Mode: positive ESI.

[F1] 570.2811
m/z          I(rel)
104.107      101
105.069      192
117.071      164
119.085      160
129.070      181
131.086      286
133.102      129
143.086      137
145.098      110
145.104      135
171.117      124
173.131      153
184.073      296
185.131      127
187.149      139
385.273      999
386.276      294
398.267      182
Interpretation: Composition C28H45NO9P+; not identified further. It comes off at 5.3 min. Energy setting: 15.

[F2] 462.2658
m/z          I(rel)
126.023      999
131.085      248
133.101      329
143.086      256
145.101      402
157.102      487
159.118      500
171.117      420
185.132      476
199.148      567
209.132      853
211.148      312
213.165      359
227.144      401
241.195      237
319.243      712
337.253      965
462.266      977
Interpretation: By mass alone: 171.117 C13H15+, 159.118 C12H15+, 157.102 C12H13+, 145.101 C11H13+, 143.086 C11H11+, 133.101 C10H13+. Formula: undetermined. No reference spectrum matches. It comes off at 5.3 min. Energy setting: 15.

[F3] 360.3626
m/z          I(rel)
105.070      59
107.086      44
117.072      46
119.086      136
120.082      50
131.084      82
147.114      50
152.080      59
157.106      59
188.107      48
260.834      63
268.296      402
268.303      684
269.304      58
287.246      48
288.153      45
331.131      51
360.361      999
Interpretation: By mass alone: 120.082 C8H10N+, 119.086 C9H11+, 107.086 C8H11+, 105.070 C8H9+. Formula: undetermined. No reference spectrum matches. It comes off at 5.3 min. Energy setting: 15.

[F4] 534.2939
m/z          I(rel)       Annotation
104.107      608          C5H14NO+
105.111      50
158.062      47
184.076      85           C12H10NO+
207.034      71
221.085      82
265.021      78
281.051      664
326.963      91
341.015      82
415.033      157
475.222      999          C21H41KO7P+ loss of C3H9N
476.216      157
477.219      93
502.243      50
520.276      53
534.288      197
534.299      196          precursor
Interpretation: Probably LPC 16:0, C24H50NO7P, as [M+K]+. (p = 0.79). It comes off at 5.4 min. Energy setting: 15.

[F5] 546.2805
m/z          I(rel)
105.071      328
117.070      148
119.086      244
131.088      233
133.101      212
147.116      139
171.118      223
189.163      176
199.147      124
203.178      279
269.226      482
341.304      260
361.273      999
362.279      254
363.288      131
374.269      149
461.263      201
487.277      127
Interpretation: Ion formula probably C26H45NO9P+. The call may need more than this one scan. It comes off at 5.4 min. Energy setting: 15.

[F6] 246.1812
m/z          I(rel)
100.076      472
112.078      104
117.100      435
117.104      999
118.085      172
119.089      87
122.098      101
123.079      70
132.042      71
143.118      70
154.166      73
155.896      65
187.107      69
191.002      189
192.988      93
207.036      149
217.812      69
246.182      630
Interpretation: By mass alone: 100.076 C5H10NO+. Formula: undetermined. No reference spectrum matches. It comes off at 5.5 min. Energy setting: 15.

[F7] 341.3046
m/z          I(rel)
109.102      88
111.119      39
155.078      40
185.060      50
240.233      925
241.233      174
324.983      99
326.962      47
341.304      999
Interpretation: Ion formula probably C21H41O3+. The call may need more than this one scan. It comes off at 5.5 min. Energy setting: 15.

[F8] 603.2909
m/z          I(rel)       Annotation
105.070      156          C8H9+
119.087      201          C9H11+
133.102      130          C10H13+
155.011      580          C3H8O5P+
171.117      192          C13H15+
175.147      129
185.135      114
189.164      161          C14H21+
199.149      131          C15H19+
203.179      169          C15H23+
259.243      122          C19H31+
269.226      904
287.237      999          C20H31O+
288.238      186
317.065      115          C9H18O10P+
361.272      319
441.236      121
603.292      152          precursor
Interpretation: Ion formula probably C29H48O11P+. (p = 0.73). It comes off at 5.5 min. Energy setting: 15.

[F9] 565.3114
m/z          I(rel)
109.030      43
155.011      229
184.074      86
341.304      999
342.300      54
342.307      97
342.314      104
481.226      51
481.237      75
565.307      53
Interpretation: Ion formula probably C27H50O10P+. Another ion of the same compound would help confirm this. It comes off at 5.5 min. Energy setting: 15.

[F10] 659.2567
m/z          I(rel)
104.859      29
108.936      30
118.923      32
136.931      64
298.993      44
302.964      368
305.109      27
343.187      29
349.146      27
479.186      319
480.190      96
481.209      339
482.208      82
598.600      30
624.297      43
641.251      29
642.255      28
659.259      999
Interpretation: Ion formula probably C29H49KO12P+. Another ion of the same compound would help confirm this. It comes off at 5.6 min. Energy setting: 15.

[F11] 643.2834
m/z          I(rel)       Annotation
105.071      51           C8H9+
176.993      93           C3H7NaO5P+
203.051      46
265.001      51
265.010      87           C6H11NaO8P+
283.018      390
286.990      93
293.225      40
341.309      50
401.261      63
401.268      77
463.222      669          C23H37NaO6P+ loss of C6H12O6
464.223      180
465.234      342
466.239      75
481.227      67
625.275      60           C29H47NaO11P+ loss of H2O
643.284      999          precursor
Interpretation: Probably LPI 20:4, C29H49O12P, as [M+Na]+. (p = 0.84). It comes off at 5.6 min. Energy setting: 15.

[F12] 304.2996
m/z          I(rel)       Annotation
120.083      46
123.092      54
135.884      48
136.988      41
181.859      72
190.087      71
212.238      999          C14H30N+ loss of C7H8
213.243      150
250.965      44
258.041      42
262.180      195
266.288      49
266.998      90
272.163      55
286.223      43
290.171      43
292.174      45
304.299      731          precursor
Interpretation: [M]+ of C21H38N; a weak lead is Benzododecinium, CCCCCCCCCCCC[N+](C)(C)Cc1ccccc1 or something close to it. (p = 0.58). It comes off at 5.7 min. Energy setting: 15.
Candidates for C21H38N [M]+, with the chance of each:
- Benzododecinium, CCCCCCCCCCCC[N+](C)(C)Cc1ccccc1: 0.58
- other: 0.42

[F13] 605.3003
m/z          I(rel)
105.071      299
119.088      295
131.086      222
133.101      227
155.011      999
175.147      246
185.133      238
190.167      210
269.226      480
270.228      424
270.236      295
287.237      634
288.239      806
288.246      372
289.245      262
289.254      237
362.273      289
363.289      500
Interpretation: By mass alone: 133.101 C10H13+, 131.086 C10H11+, 105.071 C8H9+. Formula: undetermined. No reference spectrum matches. It comes off at 5.7 min. Energy setting: 15.

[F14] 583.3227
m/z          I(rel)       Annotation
155.011      756          C3H8O5P+
317.061      52
341.305      999          C21H41O3+
342.306      197
342.314      68
361.277      41
421.271      77           C21H42O6P+ loss of C6H10O5
429.322      63           C24H45O6+ loss of C3H7O5P
565.313      48           C27H50O10P+ loss of H2O
Interpretation: Tentatively the lipid LPI 18:0 (C27H53O12P, [M+H-H2O]+). (p = 0.64). It comes off at 5.7 min. Energy setting: 15.

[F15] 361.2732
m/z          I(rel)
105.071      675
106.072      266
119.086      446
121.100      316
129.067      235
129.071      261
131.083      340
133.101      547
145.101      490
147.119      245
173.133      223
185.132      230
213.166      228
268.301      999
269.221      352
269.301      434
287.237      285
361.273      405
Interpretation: Ion formula probably C23H37O3+. A better scan would help confirm this. It comes off at 5.7 min. Energy setting: 15.

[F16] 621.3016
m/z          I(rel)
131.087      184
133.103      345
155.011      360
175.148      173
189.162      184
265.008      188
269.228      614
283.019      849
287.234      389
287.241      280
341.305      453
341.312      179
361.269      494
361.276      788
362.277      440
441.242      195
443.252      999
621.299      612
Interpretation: Precursor loses C6H12O6 to 441.242. Formula: undetermined. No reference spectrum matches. It comes off at 5.8 min. Energy setting: 15.

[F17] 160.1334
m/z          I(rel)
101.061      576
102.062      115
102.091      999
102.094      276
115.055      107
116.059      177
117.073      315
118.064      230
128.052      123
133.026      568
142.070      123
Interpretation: Ion formula probably C8H18NO2+. Some main peaks are unassigned, so the spectrum may be mixed. It comes off at 5.8 min. Energy setting: 15.

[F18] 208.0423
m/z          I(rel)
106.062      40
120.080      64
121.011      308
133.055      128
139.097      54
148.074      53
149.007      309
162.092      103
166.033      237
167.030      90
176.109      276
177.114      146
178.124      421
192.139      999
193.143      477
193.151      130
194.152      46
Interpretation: Ion formula probably C10H10NO2S+. The call may need more than this one scan. Some main peaks are unassigned, so the spectrum may be mixed. The spectrum may be mixed. It comes off at 5.8 min. Energy setting: 15.

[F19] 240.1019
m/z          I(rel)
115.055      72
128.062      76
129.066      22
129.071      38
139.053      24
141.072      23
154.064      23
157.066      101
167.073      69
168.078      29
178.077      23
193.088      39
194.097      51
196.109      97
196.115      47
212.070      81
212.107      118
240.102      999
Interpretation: Reads as calcium adduct ion (CaC9H18N3O2+). (p = 0.54). It comes off at 5.9 min. Energy setting: 15.

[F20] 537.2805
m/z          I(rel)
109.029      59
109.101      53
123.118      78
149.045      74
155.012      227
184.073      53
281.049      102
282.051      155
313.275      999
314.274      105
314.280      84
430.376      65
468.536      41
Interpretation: By mass alone: 109.101 C8H13+, 109.029 C6H5O2+. Tentative formulas, best first: C26H42N4O6P+ (score 0.35, explains 81%). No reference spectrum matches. It comes off at 5.9 min. Energy setting: 15.

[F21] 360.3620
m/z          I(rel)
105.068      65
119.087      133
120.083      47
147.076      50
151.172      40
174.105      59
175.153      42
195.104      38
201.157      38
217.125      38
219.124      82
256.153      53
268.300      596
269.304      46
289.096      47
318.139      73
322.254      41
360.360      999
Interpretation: By mass alone: 119.087 C9H11+. Tentative formulas, best first: C25H46N+ (score 0.13, explains 22%). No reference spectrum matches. It comes off at 5.9 min. Energy setting: 15.

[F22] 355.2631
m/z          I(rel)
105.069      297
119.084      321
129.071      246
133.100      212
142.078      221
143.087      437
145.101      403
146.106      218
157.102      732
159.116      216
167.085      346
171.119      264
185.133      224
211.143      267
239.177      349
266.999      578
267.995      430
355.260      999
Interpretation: Ion formula probably C24H35O2+. A better scan would help confirm this. It comes off at 6.0 min. Energy setting: 15.

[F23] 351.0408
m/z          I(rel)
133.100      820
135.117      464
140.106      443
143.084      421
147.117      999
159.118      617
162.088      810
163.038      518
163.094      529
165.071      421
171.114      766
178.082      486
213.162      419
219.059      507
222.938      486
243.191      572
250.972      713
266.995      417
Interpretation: Composition C13H16KN2O5S+; not identified further. Another ion of the same compound would help confirm this. It comes off at 6.0 min. Energy setting: 15.

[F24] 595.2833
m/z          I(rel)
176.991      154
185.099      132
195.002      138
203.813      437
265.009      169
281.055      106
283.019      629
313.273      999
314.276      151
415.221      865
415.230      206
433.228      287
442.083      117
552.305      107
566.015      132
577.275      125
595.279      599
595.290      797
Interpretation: Probably LPI 16:0, C25H49O12P, as [M+Na]+. It comes off at 6.0 min. Energy setting: 15.

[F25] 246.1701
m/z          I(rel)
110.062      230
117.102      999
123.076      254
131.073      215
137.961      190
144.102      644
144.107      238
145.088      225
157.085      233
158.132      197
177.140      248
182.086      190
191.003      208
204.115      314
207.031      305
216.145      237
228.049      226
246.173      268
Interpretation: Ion formula probably C12H24NO4+. A better scan would help confirm this. Some main peaks are unassigned, so the spectrum may be mixed. It comes off at 6.0 min. Energy setting: 15.

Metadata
Instrument: Waters SYNAPT G2-S
